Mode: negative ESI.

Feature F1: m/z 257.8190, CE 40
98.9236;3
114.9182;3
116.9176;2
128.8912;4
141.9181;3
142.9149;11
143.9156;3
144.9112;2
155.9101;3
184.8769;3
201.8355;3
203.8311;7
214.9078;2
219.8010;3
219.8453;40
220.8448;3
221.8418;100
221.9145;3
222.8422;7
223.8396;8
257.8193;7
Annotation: Reads as inorganic or metal-containing ion. Elutes at 267 s.

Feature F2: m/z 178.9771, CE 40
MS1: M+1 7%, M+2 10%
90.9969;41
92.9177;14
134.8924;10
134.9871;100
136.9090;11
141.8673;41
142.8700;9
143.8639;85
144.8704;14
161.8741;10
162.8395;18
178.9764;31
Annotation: Reads as inorganic or metal-containing ion. Elutes at 304 s.

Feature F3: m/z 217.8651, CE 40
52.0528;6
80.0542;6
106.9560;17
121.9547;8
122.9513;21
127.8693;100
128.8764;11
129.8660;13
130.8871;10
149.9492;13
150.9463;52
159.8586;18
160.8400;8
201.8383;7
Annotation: Reads as inorganic or metal-containing ion. Elutes at 307 s.

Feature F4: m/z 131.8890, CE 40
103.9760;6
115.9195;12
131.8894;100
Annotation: Reads as inorganic or metal-containing ion. A better scan would help confirm this. Elutes at 320 s.

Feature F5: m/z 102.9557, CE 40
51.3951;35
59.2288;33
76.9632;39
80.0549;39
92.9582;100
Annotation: Reads as inorganic or metal-containing ion. A better scan would help confirm this. Elutes at 344 s.

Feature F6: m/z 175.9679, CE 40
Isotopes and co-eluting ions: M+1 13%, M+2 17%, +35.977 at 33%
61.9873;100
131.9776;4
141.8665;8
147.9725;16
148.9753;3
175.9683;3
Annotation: Reads as inorganic or metal-containing ion. Elutes at 344 s.

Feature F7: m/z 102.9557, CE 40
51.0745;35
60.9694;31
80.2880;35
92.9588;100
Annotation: Reads as inorganic or metal-containing ion. A better scan would help confirm this. Elutes at 347 s.

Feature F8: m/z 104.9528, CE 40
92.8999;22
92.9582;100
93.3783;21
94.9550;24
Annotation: Reads as inorganic or metal-containing ion. A better scan would help confirm this. Elutes at 347 s.

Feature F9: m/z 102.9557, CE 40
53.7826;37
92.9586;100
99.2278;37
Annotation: Reads as inorganic or metal-containing ion. A better scan would help confirm this. Elutes at 350 s.

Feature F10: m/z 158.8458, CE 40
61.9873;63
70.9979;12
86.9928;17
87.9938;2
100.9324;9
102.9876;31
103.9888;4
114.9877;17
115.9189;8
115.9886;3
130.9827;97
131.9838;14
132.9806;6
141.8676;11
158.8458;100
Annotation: Reads as inorganic or metal-containing ion. A better scan would help confirm this. The spectrum may be mixed. Elutes at 351 s.

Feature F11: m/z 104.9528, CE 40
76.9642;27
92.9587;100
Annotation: Reads as inorganic or metal-containing ion. A better scan would help confirm this. Elutes at 352 s.

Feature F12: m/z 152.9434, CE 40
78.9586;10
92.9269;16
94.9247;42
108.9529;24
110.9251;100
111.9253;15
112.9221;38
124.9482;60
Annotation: Reads as inorganic or metal-containing ion. The spectrum may be mixed. Elutes at 352 s.

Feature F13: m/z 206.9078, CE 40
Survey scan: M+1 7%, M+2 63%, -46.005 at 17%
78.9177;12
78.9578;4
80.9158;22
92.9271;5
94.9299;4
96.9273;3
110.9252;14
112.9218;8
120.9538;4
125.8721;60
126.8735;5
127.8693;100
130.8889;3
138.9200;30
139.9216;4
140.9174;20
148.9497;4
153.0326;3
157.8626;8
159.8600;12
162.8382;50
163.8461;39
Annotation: Reads as inorganic or metal-containing ion. Elutes at 355 s.

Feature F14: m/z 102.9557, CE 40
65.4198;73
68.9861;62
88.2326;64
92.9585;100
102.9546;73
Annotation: Reads as inorganic or metal-containing ion. A better scan would help confirm this. Elutes at 357 s.

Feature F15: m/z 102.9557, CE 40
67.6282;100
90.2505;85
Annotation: Reads as inorganic or metal-containing ion. A better scan would help confirm this. Elutes at 364 s.

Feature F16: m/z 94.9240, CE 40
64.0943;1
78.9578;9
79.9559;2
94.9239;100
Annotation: Reads as inorganic or metal-containing ion. A better scan would help confirm this. Elutes at 368 s.

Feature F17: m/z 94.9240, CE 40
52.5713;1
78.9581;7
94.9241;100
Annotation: Reads as inorganic or metal-containing ion. A better scan would help confirm this. Elutes at 372 s.

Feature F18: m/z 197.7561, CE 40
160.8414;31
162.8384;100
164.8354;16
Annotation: Reads as inorganic or metal-containing ion. The spectrum may be mixed. Elutes at 379 s.

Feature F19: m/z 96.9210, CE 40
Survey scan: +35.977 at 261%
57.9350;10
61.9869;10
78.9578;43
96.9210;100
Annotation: Reads as inorganic or metal-containing ion. Elutes at 385 s.

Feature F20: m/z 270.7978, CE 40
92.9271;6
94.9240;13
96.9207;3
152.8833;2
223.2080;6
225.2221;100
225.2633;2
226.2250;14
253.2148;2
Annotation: Reads as inorganic or metal-containing ion. The spectrum may be mixed. Elutes at 390 s.

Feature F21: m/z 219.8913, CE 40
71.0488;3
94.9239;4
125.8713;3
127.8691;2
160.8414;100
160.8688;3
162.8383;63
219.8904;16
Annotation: Reads as inorganic or metal-containing ion. Elutes at 391 s.

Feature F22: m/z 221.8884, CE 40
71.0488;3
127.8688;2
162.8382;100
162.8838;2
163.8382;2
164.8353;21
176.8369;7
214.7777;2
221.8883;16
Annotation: Reads as inorganic or metal-containing ion. Elutes at 391 s.

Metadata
Source: Homo sapiens
Acquired on: Thermo Orbitrap Exploris 120
Method: negative ion mode, C18
Material: whole blood
Sample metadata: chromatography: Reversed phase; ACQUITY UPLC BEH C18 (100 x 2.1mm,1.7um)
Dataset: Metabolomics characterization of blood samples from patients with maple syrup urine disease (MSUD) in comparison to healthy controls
